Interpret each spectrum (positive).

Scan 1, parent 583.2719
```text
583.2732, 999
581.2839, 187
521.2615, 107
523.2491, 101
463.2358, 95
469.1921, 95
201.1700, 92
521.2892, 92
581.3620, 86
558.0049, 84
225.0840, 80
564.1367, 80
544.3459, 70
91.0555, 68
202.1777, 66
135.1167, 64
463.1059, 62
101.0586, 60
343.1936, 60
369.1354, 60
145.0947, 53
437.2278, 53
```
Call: Tentative composition C27H44NaO12+. This scan alone may not settle the call. RT = 5.5 min

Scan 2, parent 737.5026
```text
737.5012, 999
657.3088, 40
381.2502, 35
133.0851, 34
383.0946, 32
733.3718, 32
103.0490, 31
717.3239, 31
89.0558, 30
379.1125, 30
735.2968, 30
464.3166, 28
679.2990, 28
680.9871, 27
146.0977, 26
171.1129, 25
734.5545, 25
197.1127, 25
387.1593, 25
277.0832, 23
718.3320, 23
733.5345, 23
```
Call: Tentative composition C36H74NaO13+. This ion alone may not settle the call. RT = 5.6 min

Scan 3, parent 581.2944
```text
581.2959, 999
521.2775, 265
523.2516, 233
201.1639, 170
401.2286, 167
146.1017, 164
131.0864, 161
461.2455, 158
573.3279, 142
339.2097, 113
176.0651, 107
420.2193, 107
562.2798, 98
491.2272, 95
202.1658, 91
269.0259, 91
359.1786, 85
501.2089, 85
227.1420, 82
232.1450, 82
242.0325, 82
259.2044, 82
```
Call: Tentative composition C30H45O11+. This scan alone may not settle the call. RT = 5.6 min

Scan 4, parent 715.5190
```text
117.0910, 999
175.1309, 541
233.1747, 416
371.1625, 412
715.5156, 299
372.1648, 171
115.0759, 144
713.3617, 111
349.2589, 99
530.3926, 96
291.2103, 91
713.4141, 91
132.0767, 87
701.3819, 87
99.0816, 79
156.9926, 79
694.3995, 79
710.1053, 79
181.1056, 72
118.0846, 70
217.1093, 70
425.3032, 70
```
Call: Likely PPG (12), CC(O)COC(C)COC(C)COC(C)COC(C)COC(C)COC(C)COC(C)COC(C)COC(C)COC(C)COC(C)CO (C36H74O13, [M+H]+). RT = 5.6 min.
Peak formulas, by exact mass: 715.5156 = C36H75O13+ (precursor); 349.2589 = C18H37O6+; 291.2103 = C22H27+; 233.1747 = C12H25O4+; 181.1056 = C7H17O5+; 117.0910 = C6H13O2+; 115.0759 = C6H11O2+
Chance of each structure for C36H74O13 [M+H]+: PPG (12), CC(O)COC(C)COC(C)COC(C)COC(C)COC(C)COC(C)COC(C)COC(C)COC(C)COC(C)COC(C)CO 0.83; something else 0.17

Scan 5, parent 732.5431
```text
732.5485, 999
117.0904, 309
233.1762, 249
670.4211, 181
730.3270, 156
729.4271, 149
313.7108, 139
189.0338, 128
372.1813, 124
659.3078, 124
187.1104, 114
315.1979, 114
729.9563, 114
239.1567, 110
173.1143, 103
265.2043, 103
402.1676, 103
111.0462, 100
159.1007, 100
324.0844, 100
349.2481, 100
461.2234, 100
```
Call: Tentative composition C36H78NO13+. This scan alone may not settle the call. RT = 5.6 min

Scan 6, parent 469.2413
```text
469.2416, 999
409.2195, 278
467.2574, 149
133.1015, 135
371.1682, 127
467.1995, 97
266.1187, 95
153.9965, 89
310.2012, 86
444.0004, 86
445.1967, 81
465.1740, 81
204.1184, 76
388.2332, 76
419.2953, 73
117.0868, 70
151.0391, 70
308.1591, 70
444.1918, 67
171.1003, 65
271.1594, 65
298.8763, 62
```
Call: Mass differences fit C2H4O2 to 409.2195. Fragments with one fitting formula: 133.1015 C10H13+. RT = 5.7 min

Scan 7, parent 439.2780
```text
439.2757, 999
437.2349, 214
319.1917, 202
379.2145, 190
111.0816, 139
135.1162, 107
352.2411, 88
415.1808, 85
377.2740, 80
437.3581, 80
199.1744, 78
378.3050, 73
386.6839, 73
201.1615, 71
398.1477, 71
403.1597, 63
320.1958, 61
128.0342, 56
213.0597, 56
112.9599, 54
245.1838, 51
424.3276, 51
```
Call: Tentative composition C21H40N2NaO6+. This ion alone may not settle the call. RT = 5.7 min

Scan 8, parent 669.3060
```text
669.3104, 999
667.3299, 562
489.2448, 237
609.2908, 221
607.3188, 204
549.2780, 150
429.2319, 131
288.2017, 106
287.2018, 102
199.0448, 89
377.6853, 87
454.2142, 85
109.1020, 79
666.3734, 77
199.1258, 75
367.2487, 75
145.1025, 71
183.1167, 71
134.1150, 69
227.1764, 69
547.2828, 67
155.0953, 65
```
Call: Tentative composition C31H50NaO14+. This scan alone may not settle the call. RT = 5.7 min

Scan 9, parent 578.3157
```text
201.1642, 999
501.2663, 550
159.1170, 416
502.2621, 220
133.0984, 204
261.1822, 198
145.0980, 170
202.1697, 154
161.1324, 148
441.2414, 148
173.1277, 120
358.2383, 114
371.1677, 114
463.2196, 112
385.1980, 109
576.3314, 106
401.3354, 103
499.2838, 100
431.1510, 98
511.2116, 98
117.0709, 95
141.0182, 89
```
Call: Tentative composition C27H48NO12+. RT = 5.7 min.
Peak formulas, by exact mass: 502.2621 = C24H40NO10+; 501.2663 = C25H41O10+; 463.2196 = C24H33NO8+•; 371.1677 = C18H27O8+; 201.1642 = C15H21+; 161.1324 = C12H17+; 159.1170 = C12H15+; 141.0182 = C6H5O4+

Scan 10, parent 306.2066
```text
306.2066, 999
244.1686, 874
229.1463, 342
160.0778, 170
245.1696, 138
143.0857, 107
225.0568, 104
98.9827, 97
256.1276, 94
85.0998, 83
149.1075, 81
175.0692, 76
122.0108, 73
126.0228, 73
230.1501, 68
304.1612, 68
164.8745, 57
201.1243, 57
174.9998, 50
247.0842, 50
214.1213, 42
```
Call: Likely formula C18H27NO3 ([M+H]+, ion C18H28NO3+). This scan alone may not settle the call. RT = 5.7 min.
Peak formulas, by exact mass: 306.2066 = C18H28NO3+ (precursor); 244.1686 = C16H22NO+; 229.1463 = C15H19NO+•; 143.0857 = C11H11+
Chance of each structure for C18H27NO3 [M+H]+: Droxypropine, CCC(=O)C1(c2ccccc2)CCN(CCOCCO)CC1 0.42; something else 0.58

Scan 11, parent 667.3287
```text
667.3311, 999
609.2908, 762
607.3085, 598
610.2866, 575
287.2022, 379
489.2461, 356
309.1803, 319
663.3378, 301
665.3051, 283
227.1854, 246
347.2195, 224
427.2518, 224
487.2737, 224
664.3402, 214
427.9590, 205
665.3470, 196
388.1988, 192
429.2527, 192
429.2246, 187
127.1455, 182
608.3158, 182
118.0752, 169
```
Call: Tentative composition C32H52NaO13+. This scan alone may not settle the call. RT = 5.7 min

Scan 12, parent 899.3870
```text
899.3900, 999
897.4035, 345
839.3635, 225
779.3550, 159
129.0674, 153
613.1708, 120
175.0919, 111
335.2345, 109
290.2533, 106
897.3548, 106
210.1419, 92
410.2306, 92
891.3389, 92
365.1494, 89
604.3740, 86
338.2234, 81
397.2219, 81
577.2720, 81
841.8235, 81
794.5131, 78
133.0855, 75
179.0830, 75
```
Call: Tentative composition C41H64NaO20+. This scan alone may not settle the call. RT = 5.8 min

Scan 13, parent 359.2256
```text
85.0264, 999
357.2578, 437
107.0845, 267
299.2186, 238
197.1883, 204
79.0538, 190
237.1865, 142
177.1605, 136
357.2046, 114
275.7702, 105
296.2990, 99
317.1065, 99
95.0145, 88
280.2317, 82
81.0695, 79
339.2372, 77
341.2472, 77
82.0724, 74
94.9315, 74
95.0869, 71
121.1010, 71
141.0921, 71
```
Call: Fragments with one fitting formula: 121.1010 C9H13+, 107.0845 C8H11+, 81.0695 C6H9+, 79.0538 C6H7+. RT = 5.8 min

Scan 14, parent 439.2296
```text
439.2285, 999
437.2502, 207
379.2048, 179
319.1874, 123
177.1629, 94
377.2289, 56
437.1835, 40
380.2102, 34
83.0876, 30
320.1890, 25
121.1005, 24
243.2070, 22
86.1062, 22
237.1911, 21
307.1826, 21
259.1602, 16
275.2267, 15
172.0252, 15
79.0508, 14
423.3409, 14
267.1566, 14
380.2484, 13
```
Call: Tentative composition C21H36NaO8+. RT = 5.8 min

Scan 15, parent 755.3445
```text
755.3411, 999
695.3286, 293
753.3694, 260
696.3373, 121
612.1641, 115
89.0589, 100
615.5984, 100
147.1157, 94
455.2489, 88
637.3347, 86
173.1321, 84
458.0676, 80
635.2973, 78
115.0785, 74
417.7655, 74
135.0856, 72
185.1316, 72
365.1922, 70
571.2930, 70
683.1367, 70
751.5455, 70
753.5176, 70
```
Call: Tentative composition C35H56NaO16+. This ion alone may not settle the call. RT = 5.8 min

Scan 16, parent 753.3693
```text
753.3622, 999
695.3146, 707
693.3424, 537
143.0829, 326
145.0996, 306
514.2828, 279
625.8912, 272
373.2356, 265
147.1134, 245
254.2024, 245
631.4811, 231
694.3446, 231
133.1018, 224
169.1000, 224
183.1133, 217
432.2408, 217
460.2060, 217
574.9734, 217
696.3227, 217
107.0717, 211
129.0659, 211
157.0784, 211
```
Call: Tentative composition C36H58NaO15+. This scan alone may not settle the call. RT = 5.8 min

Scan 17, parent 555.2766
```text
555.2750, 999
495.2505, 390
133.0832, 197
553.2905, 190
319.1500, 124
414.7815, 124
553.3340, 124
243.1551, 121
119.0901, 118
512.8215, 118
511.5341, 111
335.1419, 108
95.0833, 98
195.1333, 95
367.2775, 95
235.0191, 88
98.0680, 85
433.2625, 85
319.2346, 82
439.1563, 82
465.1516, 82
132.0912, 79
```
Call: Tentative composition C26H44NaO11+. This scan alone may not settle the call. RT = 5.8 min

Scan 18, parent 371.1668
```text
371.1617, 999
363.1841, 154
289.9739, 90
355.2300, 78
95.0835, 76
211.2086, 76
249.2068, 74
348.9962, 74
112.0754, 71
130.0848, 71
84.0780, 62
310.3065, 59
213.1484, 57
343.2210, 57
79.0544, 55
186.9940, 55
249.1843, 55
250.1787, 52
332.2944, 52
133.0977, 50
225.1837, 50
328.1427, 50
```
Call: Fragments with one fitting formula: 79.0544 C6H7+. RT = 5.8 min

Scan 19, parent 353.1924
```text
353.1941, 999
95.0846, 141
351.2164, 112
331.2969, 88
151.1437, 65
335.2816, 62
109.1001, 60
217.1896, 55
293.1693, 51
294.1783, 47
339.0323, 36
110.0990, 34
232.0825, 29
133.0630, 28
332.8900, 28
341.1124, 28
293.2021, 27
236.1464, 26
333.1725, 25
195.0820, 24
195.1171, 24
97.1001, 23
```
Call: Tentative composition C17H30NaO6+. This scan alone may not settle the call. RT = 5.9 min

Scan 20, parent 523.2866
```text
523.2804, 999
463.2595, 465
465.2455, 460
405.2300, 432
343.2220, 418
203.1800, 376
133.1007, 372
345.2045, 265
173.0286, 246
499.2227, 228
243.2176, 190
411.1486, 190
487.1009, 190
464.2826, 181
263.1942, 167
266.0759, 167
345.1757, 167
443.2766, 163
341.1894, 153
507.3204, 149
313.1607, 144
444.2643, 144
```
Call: Mass differences fit C6H12O6 to 343.2220. Fragments with one fitting formula: 133.1007 C10H13+. RT = 5.9 min

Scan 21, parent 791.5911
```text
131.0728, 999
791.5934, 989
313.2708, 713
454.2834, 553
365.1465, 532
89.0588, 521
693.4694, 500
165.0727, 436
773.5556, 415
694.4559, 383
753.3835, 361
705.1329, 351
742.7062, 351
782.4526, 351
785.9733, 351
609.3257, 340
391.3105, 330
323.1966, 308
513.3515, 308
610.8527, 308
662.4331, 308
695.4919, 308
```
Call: Tentatively the lipid PS O-36:2 (C42H80NO9P, [M+NH4]+). RT = 5.9 min

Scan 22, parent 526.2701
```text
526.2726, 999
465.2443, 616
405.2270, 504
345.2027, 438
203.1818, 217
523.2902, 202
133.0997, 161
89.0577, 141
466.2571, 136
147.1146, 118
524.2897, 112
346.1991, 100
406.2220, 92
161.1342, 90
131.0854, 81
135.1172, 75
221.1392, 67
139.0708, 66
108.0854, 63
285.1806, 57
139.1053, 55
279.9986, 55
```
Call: Fragments with one fitting formula: 135.1172 C10H15+, 131.0854 C10H11+. RT = 5.9 min

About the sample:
Source: Homo sapiens
Acquired on: maXis
Preparation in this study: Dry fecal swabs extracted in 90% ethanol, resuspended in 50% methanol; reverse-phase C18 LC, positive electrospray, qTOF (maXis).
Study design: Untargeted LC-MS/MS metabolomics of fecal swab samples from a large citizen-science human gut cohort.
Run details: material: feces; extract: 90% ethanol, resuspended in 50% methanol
Project: AmericanGut3K dataset
